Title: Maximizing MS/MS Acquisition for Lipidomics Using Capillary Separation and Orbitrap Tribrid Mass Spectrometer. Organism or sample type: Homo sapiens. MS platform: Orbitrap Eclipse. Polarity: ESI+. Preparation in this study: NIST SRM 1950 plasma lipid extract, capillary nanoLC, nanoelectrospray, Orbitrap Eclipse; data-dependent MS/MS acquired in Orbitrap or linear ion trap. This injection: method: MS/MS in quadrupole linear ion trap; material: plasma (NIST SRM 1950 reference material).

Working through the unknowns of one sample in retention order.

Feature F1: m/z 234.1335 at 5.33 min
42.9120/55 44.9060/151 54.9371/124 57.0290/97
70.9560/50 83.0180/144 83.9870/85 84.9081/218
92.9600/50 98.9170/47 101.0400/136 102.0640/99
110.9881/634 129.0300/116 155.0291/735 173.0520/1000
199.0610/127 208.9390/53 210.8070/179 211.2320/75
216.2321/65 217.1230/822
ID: Best ion formula, uncertain: C10H20NO5+. Much of the strong signal is not assigned to this ion.

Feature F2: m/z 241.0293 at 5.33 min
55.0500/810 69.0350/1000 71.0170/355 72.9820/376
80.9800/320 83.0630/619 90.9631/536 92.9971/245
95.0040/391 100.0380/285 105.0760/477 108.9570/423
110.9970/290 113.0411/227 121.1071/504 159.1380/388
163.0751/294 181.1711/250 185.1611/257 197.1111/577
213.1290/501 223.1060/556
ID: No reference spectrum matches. No formula scored well.

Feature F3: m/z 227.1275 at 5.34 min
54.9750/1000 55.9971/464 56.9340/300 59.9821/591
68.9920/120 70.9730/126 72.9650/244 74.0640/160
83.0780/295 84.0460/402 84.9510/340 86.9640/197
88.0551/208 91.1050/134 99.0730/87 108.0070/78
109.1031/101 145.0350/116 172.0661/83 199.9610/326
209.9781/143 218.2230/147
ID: Composition C12H19O4+; not identified further. This scan alone may not settle the call. Much of the strong signal is not assigned to this ion.

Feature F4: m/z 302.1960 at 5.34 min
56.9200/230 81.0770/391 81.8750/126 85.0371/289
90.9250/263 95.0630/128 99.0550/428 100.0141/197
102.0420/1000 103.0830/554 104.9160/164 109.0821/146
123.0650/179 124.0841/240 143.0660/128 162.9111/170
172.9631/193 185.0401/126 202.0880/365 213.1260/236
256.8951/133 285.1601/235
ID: Best ion formula, uncertain: C15H28NO5+. This scan alone may not settle the call. Much of the strong signal is not assigned to this ion.

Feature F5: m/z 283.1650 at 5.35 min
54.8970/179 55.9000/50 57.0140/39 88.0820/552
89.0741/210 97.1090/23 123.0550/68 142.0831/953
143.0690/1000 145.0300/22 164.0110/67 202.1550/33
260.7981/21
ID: Best ion formula, uncertain: C14H23N2O4+. This scan alone may not settle the call. Much of the strong signal is not assigned to this ion.

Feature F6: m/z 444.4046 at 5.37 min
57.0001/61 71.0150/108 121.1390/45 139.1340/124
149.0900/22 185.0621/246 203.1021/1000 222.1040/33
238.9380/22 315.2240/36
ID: Best ion formula, uncertain: C26H54NO4+. This scan alone may not settle the call. Much of the strong signal is not assigned to this ion.

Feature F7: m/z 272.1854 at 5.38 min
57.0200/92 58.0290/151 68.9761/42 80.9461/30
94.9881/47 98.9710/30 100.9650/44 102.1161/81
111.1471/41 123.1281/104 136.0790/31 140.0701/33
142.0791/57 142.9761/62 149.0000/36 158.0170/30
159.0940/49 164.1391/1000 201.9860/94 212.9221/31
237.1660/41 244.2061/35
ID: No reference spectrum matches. No formula scored well.

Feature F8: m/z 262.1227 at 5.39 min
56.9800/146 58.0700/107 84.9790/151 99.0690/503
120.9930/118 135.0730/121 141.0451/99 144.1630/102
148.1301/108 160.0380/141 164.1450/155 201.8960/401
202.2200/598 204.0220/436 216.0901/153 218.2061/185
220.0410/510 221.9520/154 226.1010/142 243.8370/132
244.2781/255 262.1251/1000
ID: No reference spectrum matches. No formula scored well. Neutral losses: 2 H2O to 226.1010, H3PO4 to 164.1450.

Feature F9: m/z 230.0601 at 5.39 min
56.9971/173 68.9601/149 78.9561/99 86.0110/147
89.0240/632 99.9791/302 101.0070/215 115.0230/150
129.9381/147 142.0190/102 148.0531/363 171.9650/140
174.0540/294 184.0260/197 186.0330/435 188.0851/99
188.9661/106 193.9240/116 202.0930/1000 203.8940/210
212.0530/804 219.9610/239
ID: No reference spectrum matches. No formula scored well.

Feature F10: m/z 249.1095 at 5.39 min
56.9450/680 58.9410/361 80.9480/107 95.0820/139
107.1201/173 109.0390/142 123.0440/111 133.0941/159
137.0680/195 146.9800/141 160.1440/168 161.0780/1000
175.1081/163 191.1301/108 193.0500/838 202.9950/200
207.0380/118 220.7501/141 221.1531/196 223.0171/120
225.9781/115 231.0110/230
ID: Best ion formula, uncertain: C12H18NaO4+. Another ion of the same compound would help confirm this.

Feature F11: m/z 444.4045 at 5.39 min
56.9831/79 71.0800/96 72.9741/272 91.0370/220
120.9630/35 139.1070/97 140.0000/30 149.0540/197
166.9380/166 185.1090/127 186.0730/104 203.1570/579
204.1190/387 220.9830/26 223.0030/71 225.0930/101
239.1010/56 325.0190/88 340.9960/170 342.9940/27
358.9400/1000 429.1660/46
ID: Best ion formula, uncertain: C26H54NO4+. Much of the strong signal is not assigned to this ion.

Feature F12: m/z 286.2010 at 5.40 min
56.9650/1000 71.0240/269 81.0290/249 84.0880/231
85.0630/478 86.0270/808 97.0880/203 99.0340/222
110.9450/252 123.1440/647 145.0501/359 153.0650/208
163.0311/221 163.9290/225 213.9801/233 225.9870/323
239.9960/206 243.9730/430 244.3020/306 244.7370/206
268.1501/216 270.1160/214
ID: Best ion formula, uncertain: C15H28NO4+. This scan alone may not settle the call. Much of the strong signal is not assigned to this ion.

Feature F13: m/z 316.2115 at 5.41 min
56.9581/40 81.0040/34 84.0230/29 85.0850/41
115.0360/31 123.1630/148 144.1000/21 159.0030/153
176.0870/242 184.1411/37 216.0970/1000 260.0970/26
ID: Best ion formula, uncertain: C16H30NO5+. This scan alone may not settle the call. Much of the strong signal is not assigned to this ion.

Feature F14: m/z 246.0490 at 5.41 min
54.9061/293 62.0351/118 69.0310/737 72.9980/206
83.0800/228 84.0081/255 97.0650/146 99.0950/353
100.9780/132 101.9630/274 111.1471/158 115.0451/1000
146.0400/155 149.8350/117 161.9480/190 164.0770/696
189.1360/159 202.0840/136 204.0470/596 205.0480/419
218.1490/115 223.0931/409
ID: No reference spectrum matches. No formula scored well.

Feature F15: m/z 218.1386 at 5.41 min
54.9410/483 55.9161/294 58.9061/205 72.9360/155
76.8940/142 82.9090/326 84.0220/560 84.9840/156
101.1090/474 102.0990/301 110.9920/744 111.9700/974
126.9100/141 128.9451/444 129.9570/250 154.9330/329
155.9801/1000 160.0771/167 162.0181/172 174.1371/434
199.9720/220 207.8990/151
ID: Best ion formula, uncertain: C10H20NO4+. Much of the strong signal is not assigned to this ion.
